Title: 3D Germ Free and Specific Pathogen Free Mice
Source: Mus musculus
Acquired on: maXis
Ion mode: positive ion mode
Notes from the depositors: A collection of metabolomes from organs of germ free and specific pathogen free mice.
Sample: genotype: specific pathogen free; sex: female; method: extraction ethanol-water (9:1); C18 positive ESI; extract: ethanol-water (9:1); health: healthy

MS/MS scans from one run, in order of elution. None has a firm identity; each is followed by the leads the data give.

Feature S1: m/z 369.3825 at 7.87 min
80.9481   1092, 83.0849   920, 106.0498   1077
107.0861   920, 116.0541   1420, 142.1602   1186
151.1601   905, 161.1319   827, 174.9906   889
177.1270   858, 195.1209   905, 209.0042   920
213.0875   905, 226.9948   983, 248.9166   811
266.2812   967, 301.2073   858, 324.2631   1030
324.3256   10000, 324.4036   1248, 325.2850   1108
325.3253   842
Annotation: Best ion formula, uncertain: C23H49N2O+.
Chance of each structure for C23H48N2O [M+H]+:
  0.27 Stearamidopropyl dimethylamine, CCCCCCCCCCCCCCCCCC(=O)NCCCN(C)C
  0.12 N-[3-(dimethylamino)propyl]-16-methylheptadecanamide, CC(C)CCCCCCCCCCCCCCC(=O)NCCCN(C)C
  0.04 N-[1-(dimethylamino)propan-2-yl]octadecanamide, CCCCCCCCCCCCCCCCCC(=O)NC(C)CN(C)C
  0.57 other
Annotated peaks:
  324.3256 C21H42NO+ (C2H7N lost)
  161.1319 C12H17+
  107.0861 C8H11+
  83.0849 C6H11+

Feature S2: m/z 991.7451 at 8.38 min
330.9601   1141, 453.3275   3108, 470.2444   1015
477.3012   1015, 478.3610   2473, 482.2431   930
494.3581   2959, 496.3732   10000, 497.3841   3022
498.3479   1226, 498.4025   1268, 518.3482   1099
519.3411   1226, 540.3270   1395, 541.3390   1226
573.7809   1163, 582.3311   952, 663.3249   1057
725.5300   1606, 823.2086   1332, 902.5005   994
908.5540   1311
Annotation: Best ion formula, uncertain: C57H104N2O9P+.
Annotated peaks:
  494.3581 C25H53NO6P+
  470.2444 C27H37NO4P+

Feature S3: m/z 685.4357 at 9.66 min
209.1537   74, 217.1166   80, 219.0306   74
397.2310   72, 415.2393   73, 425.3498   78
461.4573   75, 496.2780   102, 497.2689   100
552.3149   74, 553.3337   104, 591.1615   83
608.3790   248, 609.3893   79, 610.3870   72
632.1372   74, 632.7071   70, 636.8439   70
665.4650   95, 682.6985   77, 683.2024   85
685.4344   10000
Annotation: Composition C42H63NaO4P+; not identified further. This ion alone may not settle the call.

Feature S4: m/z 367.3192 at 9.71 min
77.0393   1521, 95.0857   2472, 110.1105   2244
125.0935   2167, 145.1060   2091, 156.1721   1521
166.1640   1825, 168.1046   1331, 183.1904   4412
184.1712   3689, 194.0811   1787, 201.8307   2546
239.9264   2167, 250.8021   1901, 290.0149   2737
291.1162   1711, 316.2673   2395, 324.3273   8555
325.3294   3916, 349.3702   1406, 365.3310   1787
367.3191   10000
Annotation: Small ions: 95.0857 C7H11+, 77.0393 C6H5+.

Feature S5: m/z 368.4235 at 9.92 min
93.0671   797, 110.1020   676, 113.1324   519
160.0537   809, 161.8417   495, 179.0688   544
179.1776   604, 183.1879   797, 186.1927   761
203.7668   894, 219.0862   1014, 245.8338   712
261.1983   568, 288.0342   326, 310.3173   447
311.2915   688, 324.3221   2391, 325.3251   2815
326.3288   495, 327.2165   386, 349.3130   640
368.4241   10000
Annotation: Best ion formula, uncertain: C25H54N+. This scan alone may not settle the call.

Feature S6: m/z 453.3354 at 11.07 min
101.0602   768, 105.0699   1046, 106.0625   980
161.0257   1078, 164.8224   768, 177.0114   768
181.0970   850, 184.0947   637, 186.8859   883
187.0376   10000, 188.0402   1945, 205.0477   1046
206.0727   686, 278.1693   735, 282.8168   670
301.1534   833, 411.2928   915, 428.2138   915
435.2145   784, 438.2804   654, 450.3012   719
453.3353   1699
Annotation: Small ions: 105.0699 C8H9+, 101.0602 C5H9O2+.

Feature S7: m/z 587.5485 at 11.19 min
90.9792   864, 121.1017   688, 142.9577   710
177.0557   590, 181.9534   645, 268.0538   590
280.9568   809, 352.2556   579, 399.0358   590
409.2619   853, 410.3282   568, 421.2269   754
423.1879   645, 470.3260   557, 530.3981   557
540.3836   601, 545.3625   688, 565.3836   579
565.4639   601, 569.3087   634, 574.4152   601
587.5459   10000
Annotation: Best ion formula, uncertain: C36H72N2NaO2+. This ion alone may not settle the call.

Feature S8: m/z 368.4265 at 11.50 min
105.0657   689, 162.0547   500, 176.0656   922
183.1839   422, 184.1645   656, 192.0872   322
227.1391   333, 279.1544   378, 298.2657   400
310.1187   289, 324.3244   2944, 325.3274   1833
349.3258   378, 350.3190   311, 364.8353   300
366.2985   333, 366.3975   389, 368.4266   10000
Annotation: Best ion formula, uncertain: C25H54N+. This scan alone may not settle the call.
